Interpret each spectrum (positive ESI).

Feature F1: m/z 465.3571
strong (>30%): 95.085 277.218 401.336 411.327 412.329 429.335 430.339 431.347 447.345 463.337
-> Composition C28H49O5+; not identified further. Elutes at 566 s.

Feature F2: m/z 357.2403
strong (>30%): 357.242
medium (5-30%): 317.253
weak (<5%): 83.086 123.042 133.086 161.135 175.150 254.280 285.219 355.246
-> Ion formula probably C21H34NaO3+. A better scan would help confirm this. Elutes at 569 s.

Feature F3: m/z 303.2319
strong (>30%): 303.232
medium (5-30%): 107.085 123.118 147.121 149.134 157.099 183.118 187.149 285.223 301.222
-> Composition C20H31O2+; not identified further. Elutes at 567 s.

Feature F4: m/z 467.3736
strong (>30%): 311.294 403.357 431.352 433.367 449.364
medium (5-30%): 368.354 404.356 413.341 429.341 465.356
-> Ion formula probably C28H51O5+. Elutes at 580 s.

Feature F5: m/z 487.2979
strong (>30%): 263.048 319.110 [C17H20O4P+] 375.173 [C21H28O4P+] 376.180 [C21H29O4P+•] 431.236 [C25H36O4P+ loss of C4H8] 487.303 [C29H44O4P+ (precursor)]
medium (5-30%): 281.250 299.257 403.356 485.327
-> Tentatively CC(C)(C)c1cc2c(c(C(C)(C)C)c1)OP(=O)(O)Oc1c(cc(C(C)(C)C)cc1C(C)(C)C)C2 (C29H43O4P, [M+H]+). Class: Organic phosphoric acids and derivatives. Elutes at 573 s.
Possible structures for C29H43O4P [M+H]+ (probability): CC(C)(C)c1cc2c(c(C(C)(C)C)c1)OP(=O)(O)Oc1c(cc(C(C)(C)C)cc1C(C)(C)C)C2, p=0.53; COP1(=O)Oc2c(cc(C(C)(C)C)cc2C(C)(C)C)-c2cc(C(C)(C)C)cc(C(C)(C)C)c2O1, p=0.03; CC(C)(C)c1cc(C(C)(C)C)c2cc1Cc1cc(c(C(C)(C)C)cc1C(C)(C)C)OP(=O)(O)O2, p=0.03; other, p=0.41

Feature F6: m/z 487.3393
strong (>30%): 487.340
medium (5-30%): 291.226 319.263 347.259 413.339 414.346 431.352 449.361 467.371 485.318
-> Ion formula probably C28H48NaO5+. This ion alone may not settle the call. Elutes at 567 s.

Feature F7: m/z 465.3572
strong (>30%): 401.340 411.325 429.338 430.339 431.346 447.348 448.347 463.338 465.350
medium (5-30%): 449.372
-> Composition C28H49O5+; not identified further. Elutes at 565 s.

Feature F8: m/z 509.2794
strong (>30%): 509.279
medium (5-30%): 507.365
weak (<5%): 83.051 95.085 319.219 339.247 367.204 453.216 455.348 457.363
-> Ion formula probably C29H43NaO4P+. This ion alone may not settle the call. Elutes at 577 s.

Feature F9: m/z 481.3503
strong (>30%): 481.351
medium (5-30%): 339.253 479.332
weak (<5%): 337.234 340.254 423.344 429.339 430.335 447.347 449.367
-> Ion formula probably C26H50NaO6+. A better scan would help confirm this. Elutes at 570 s.

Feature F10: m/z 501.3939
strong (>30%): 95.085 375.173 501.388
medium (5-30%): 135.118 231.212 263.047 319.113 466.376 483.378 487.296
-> By mass alone: 95.085 C7H11+. Elutes at 579 s.

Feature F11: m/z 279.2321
strong (>30%): 81.070 [C6H9+] 95.085 [C7H11+] 109.102 [C8H13+] 123.117 [C9H15+] 279.232 [C18H31O2+ (precursor)]
medium (5-30%): 79.055 [C6H7+] 137.133 [C10H17+] 187.148 223.169 [C14H23O2+ loss of C4H8] 261.222 [C18H29O+ loss of H2O]
-> Probably FA 18:3, C18H30O2, as [M+H]+. Elutes at 569 s.

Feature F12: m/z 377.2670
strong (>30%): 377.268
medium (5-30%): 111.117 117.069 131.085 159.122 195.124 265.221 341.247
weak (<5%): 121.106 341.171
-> Ion formula probably C23H37O4+. A better scan would help confirm this. Elutes at 564 s.

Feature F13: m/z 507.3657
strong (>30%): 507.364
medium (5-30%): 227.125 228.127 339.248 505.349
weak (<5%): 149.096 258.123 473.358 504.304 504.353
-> Ion formula probably C28H52NaO6+. Elutes at 566 s.

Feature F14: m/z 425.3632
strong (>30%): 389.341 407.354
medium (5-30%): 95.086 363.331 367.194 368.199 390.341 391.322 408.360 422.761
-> Ion C26H49O4+, likely [M+H]+ of C26H48O4; structure open. Elutes at 572 s.

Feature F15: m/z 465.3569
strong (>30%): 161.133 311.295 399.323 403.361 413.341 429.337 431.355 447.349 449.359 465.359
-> Ion formula probably C28H49O5+. Elutes at 573 s.

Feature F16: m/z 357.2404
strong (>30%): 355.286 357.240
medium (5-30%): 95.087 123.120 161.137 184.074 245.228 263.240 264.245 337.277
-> Ion formula probably C21H34NaO3+. A better scan would help confirm this. Elutes at 565 s.

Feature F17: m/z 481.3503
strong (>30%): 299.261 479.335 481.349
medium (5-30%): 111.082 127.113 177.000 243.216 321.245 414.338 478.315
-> Ion formula probably C26H50NaO6+. A better scan would help confirm this. Much of the strong signal is not assigned to this ion. Elutes at 572 s.

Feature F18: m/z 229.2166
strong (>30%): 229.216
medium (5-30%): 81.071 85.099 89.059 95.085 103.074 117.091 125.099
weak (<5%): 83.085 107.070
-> Composition C14H29O2+; not identified further. A better scan would help confirm this. Elutes at 569 s.

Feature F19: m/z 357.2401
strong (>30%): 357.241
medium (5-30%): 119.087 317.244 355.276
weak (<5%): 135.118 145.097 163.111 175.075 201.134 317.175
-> Ion formula probably C21H34NaO3+. Elutes at 567 s.

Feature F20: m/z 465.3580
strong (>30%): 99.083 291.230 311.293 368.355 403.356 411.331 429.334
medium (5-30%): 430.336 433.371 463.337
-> Ion formula probably C28H49O5+. Elutes at 575 s.

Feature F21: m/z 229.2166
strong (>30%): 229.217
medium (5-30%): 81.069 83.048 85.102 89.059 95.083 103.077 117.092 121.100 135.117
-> Composition C14H29O2+; not identified further. Elutes at 568 s.

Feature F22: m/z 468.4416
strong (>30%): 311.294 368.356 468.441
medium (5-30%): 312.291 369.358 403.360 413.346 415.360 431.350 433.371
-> Ion formula probably C29H58NO3+. Elutes at 577 s.

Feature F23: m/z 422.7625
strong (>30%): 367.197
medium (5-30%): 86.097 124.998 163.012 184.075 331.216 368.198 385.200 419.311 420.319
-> By mass alone: 86.097 C5H12N+. Elutes at 579 s.

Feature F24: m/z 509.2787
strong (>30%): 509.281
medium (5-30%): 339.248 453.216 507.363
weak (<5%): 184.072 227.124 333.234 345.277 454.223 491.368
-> Ion formula probably C29H43NaO4P+. This ion alone may not settle the call. Elutes at 576 s.

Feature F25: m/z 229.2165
strong (>30%): 229.218 [C14H29O2+ (precursor)]
medium (5-30%): 83.048 83.085 [C6H11+] 85.102 [C6H13+] 89.060 95.086 [C7H11+] 103.076 [C5H11O2+] 109.101 [C8H13+] 117.094 159.139 [C9H19O2+ loss of C5H10]
-> Ion C14H29O2+, likely [M+H]+ of C14H28O2; structure open. Class: Fatty Acyls. Elutes at 571 s.
Possible structures for C14H28O2 [M+H]+ (probability): Ethyl dodecanoate, CCCCCCCCCCCC(=O)OCC, p=0.25; Methyl tridecanoate, CCCCCCCCCCCCC(=O)OC, p=0.05; Myristic acid, CCCCCCCCCCCCCC(=O)O, p=0.03; other, p=0.67

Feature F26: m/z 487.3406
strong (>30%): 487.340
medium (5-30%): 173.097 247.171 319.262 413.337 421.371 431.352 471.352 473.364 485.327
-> Ion formula probably C30H47O5+. A better scan would help confirm this. Elutes at 565 s.

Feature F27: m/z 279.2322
strong (>30%): 81.070 [C6H9+] 95.086 [C7H11+] 109.101 [C8H13+] 279.233 [C18H31O2+ (precursor)]
medium (5-30%): 123.116 [C9H15+] 137.132 [C10H17+] 151.149 195.138 [C12H19O2+ loss of C6H12] 209.155 261.220
-> Probably FA 18:3, C18H30O2, as [M+H]+. Elutes at 568 s.

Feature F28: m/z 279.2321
strong (>30%): 81.070 [C6H9+] 95.086 [C7H11+] 109.101 [C8H13+] 123.117 [C9H15+] 279.233 [C18H31O2+ (precursor)]
medium (5-30%): 137.132 [C10H17+] 195.141 223.171 261.223
weak (<5%): 151.149 [C11H19+]
-> Probably FA 18:3, C18H30O2, as [M+H]+. Elutes at 570 s.

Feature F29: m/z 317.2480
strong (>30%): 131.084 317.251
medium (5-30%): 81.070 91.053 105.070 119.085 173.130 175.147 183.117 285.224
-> By mass alone: 119.085 C9H11+, 105.070 C8H9+, 81.070 C6H9+. Elutes at 564 s.

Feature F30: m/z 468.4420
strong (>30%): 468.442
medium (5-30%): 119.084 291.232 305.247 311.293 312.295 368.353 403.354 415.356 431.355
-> Ion formula probably C29H58NO3+. Elutes at 576 s.

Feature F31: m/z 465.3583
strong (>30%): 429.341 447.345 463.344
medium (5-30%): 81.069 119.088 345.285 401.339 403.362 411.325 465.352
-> Composition C28H49O5+; not identified further. Elutes at 564 s.

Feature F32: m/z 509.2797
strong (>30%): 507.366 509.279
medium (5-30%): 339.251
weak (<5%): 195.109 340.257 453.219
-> Ion formula probably C29H43NaO4P+. This ion alone may not settle the call. Elutes at 574 s.

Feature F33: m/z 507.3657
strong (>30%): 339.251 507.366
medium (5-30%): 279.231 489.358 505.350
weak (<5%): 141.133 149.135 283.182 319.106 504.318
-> Ion formula probably C28H52NaO6+. Elutes at 572 s.

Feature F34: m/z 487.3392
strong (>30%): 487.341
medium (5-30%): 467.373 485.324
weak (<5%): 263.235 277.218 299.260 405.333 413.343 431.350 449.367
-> Ion formula probably C28H48NaO5+. This ion alone may not settle the call. Elutes at 570 s.

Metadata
Species: Homo sapiens
Acquired on: maXis 4G
Study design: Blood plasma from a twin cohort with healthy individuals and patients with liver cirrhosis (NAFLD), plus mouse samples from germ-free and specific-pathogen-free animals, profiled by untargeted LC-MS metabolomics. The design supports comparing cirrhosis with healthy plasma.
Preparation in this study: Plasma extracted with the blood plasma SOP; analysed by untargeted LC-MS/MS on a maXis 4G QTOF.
Material: blood plasma
Clinical group: healthy
Data set: Nobel twin study blood plasma
Keywords: blood, serum, twins, NAFLD, Cirrhosis
Accession: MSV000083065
